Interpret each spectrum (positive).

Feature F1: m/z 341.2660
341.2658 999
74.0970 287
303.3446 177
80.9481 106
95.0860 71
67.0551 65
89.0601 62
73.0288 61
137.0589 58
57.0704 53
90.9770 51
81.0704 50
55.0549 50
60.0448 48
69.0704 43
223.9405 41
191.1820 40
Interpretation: Composition C18H38NaO4+; not identified further. Another ion of the same compound would help confirm this. Elutes at 9.8 min.

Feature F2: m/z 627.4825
89.0602 999
133.0860 338
57.0705 330 C4H9+
71.0861 255 C5H11+
81.0704 179 C6H9+
95.0861 173 C7H11+
85.1015 161 C6H13+
109.1013 124 C8H13+
74.0967 106
121.1010 101 C9H13+
67.0546 92 C5H7+
97.1014 83 C7H13+
73.0652 80 C4H9O+
83.0859 77 C6H11+
93.0700 75 C7H9+
107.0858 72 C8H11+
87.0442 67 C4H7O2+
277.2137 64
Interpretation: Composition C36H67O8+; not identified further. Likely class: Fatty Acyls. This scan alone may not settle the call. (p = 0.94). Elutes at 9.2 min.

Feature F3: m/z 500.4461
500.4475 999 precursor
95.0861 574 C7H11+
74.0971 471 C4H12N+
81.0706 338 C6H9+
109.1015 287 C8H13+
163.1475 282
135.1170 231 C10H15+
107.0857 218 C8H11+
191.1423 213
191.1791 190 C14H23+
121.1014 189 C9H13+
137.1320 181 C10H17+
149.1323 167 C11H17+
123.1167 163 C9H15+
114.0917 161 C6H12NO+
93.0703 153 C7H9+
89.0602 139
177.1638 130 C13H21+
Interpretation: Likely formula C33H57NO2 ([M+H]+, ion C33H58NO2+). (p = 0.84). Elutes at 9.5 min.

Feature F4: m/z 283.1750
89.0602 999 C4H9O2+
217.2463 403
133.0856 183 C6H13O3+
57.0704 177 C4H9+
95.0856 164 C7H11+
69.0703 155 C5H9+
80.9482 128
71.0859 105 C5H11+
109.1013 99 C8H13+
159.1169 95
107.0858 93 C8H11+
145.1004 90
83.0859 88 C6H11+
183.1173 83
267.1742 79
121.1006 79 C9H13+
239.1797 78
147.0808 74 C10H11O+
Interpretation: Tentatively Hexaethylene glycol, OCCOCCOCCOCCOCCOCCO (C12H26O7, [M+H]+). (p = 0.57). Elutes at 9.6 min.
Chance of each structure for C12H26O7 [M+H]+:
- Hexaethylene glycol, OCCOCCOCCOCCOCCOCCO: 57%
- other: 43%

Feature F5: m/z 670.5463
74.0970 999
171.1380 372 C10H19O2+
89.0602 225
57.0706 160 C4H9+
133.0857 134
75.1002 62
172.1408 51
60.0449 51
95.0856 49 C7H11+
81.0702 41 C6H9+
107.0855 41 C8H11+
59.0495 40 C3H7O+
129.9870 40
67.0548 39
69.0704 39
109.1011 38
103.0387 38
303.3445 35
Interpretation: Best ion formula, uncertain: C35H76NO10+. This spectrum alone may not be enough to confirm it. (p = 0.64). Elutes at 9.8 min.

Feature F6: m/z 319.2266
319.2264 999 precursor
255.2108 538 C19H27+
191.1434 294 C13H19O+
109.1015 267 C8H13+
165.1268 257 C11H17O+
147.1162 255
149.0956 246 C10H13O+
74.0969 245
273.2207 208
95.0856 193 C7H11+
89.0600 177
139.0750 159 C8H11O2+
69.0704 158 C5H9+
81.0704 148 C6H9+
217.1591 142 C15H21O+
93.0700 134 C7H9+
57.0706 134 C4H9+
107.0856 134 C8H11+
Interpretation: Likely formula C20H30O3 ([M+H]+, ion C20H31O3+). (p = 0.79). Elutes at 9.1 min.
Chance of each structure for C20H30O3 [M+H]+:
- Isosteviol, CC12CCC3C(CCC4C(C)(C(=O)O)CCCC34C)(CC1=O)C2: 22%
- Steviol, C=C1CC23CCC4C(C)(C(=O)O)CCCC4(C)C2CCC1(O)C3: 22%
- CC12CCC3C(CCC4C(C)(C(=O)O)CCCC43C)(C1)C(=O)C2: 4%
- CC(C)C1=CC2=C(O)CC3C(C)(C(=O)O)CCCC3(C)C2CC1: 4%
- other: 48%

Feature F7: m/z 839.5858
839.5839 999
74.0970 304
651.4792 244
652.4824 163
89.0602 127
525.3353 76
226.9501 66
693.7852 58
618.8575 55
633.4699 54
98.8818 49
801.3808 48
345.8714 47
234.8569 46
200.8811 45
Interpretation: By mass alone: 89.0602 C4H9O2+, 74.0970 C4H12N+. Commonly read as 89.0602 (polyethylene glycol unit), though other structures fit. Formula: undetermined. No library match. Elutes at 9.4 min.

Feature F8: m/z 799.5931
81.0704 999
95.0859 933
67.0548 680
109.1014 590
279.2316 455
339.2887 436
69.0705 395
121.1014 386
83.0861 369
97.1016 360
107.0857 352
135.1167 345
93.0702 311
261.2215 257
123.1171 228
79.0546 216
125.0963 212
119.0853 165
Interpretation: By mass alone: 125.0963 C8H13O+, 123.1171 C9H15+, 121.1014 C9H13+, 109.1014 C8H13+, 107.0857 C8H11+, 97.1016 C7H13+, 95.0859 C7H11+, 93.0702 C7H9+, 83.0861 C6H11+, 81.0704 C6H9+, 79.0546 C6H7+, 69.0705 C5H9+, 67.0548 C5H7+. Formula: undetermined. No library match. Elutes at 9.4 min.

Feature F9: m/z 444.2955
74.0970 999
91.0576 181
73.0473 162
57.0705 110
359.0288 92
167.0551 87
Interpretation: By mass alone: 74.0970 C4H12N+, 57.0705 C4H9+. Formula candidates: C23H42NO7+ (score 0.45, explains 59%). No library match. Elutes at 4.4 min.

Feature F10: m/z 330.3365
330.3367 999 precursor
88.0762 154 C4H10NO+
106.0866 139 C4H12NO2+
74.0971 120 C4H12N+
57.0704 93 C4H9+
312.3250 80
70.0656 78 C4H8N+
269.1891 69
95.0857 60 C7H11+
102.0913 60 C5H12NO+
81.0702 50 C6H9+
203.1061 41
71.0859 41 C5H11+
315.1951 41
67.0547 39 C5H7+
121.1009 38 C9H13+
187.1113 35
199.1488 34
Interpretation: Likely formula C20H43NO2 ([M+H]+, ion C20H44NO2+). (p = 0.84). Elutes at 9.1 min.
Chance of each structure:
- 2-[hexadecyl(2-hydroxyethyl)amino]ethanol, CCCCCCCCCCCCCCCCN(CCO)CCO as [M+H]+: 38%
- eicosanoate, CCCCCCCCCCCCCCCCCCCC(=O)O as [M+NH4]+: 11%
- Methyl nonadecanoate, CCCCCCCCCCCCCCCCCCC(=O)OC as [M+NH4]+: 7%
- other: 44%

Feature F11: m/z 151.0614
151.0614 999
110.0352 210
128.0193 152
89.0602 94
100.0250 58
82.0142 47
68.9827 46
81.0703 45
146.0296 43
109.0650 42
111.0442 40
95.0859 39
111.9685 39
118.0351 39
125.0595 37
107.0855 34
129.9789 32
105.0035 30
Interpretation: Best ion formula, uncertain: C6H7N4O+. Elutes at 9.6 min.

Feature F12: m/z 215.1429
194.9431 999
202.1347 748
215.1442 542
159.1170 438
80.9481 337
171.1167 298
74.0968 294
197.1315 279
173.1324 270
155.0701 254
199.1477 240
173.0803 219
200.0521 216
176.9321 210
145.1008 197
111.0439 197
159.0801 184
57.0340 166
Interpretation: Composition C15H19O+; not identified further. This scan alone may not settle the call. Elutes at 4.5 min.

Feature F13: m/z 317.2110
317.2109 999 precursor
89.0601 586
149.0960 439 C10H13O+
271.2046 369
299.1998 350
57.0706 292 C4H9+
109.1015 274 C8H13+
217.2582 249
217.2312 237
95.0859 197 C7H11+
71.0863 188 C5H11+
107.0860 171 C8H11+
121.1015 163 C9H13+
215.1431 156 C15H19O+
253.1959 142 C19H25+
85.1017 140 C6H13+
74.0970 138
147.1172 134 C11H15+
Interpretation: Likely formula C20H28O3 ([M+H]+, ion C20H29O3+). (p = 0.84). Elutes at 9.8 min.
Chance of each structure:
- 12-hydroxy-kaura-9(11),16-dien-18-oic acid, C=C1CC23CCC4C(C)(C(=O)O)CCCC4(C)C2=CC(O)C1C3 as [M+H]+: 7%
- CC(C)c1ccc2c(c1)C(O)CC1C(C)(C(=O)O)CCCC21C as [M+H]+: 5%
- CC(C)C1(O)C=C2C(=O)CC3C(C)(C(=O)O)CCCC3(C)C2CC1 as [M+H-H2O]+: 3%
- other: 85%

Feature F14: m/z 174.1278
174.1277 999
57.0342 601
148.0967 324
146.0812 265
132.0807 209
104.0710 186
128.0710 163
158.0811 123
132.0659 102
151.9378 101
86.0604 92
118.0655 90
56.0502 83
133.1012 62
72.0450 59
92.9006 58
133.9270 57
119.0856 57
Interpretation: Best ion formula, uncertain: C12H16N+. Some main peaks are unassigned, so the spectrum may be mixed. Elutes at 7.5 min.

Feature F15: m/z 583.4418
89.0602 999 C4H9O2+
133.0859 429 C6H13O3+
74.0969 217
87.0442 165 C4H7O2+
219.9361 120
81.0701 102 C6H9+
219.9113 92
177.1117 73 C8H17O4+
95.0855 72 C7H11+
109.1010 69 C8H13+
90.0632 58
93.0701 55 C7H9+
107.0858 53 C8H11+
57.0706 52 C4H9+
74.0747 45
Interpretation: [M+H]+ of C30H62O10; probably Polidocanol, CCCCCCCCCCCCOCCOCCOCCOCCOCCOCCOCCOCCOCCO or a near isomer. Likely class: Organooxygen compounds. (p = 0.89). Elutes at 9.5 min.
Chance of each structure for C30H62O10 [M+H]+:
- Polidocanol, CCCCCCCCCCCCOCCOCCOCCOCCOCCOCCOCCOCCOCCO: 89%
- other: 11%

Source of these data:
MS platform: Q Exactive HF
Run type: blank
Data set: Tuebingen Forest Soil Meta-Metabolome
Keywords: Soil, Meta-Metabolome
Accession: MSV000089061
